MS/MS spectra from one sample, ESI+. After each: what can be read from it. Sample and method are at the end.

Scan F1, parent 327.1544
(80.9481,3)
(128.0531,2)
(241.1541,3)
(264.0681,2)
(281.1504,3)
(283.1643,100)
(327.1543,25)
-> Neutral losses: CO2 to 283.1643. Formula candidates: C15H23N2O6+ (69% of fragment height). The first would be C15H22N2O6 as [M+H]+. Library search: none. Eluted at 266 s.

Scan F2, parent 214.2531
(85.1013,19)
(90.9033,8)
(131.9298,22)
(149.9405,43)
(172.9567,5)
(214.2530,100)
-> Tentative composition C14H32N+. Eluted at 302 s.

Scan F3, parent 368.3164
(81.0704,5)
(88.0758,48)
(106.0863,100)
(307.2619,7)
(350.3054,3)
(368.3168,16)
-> Likely the lipid FA 18:2 amide of diethanolamine (C22H41NO3, [M+H]+). Estimated probability 0.70. Eluted at 322 s.
Peak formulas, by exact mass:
- m/z 368.3168 precursor
- m/z 106.0863 C4H12NO2+
- m/z 88.0758 C4H10NO+
- m/z 81.0704 C6H9+

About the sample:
Listed for the study as a whole: Pseudomonas, Bacillus
Acquired on: Q Exactive
This injection: medium: LB; time: 24 hours
Study: Pseud Bac timecourse
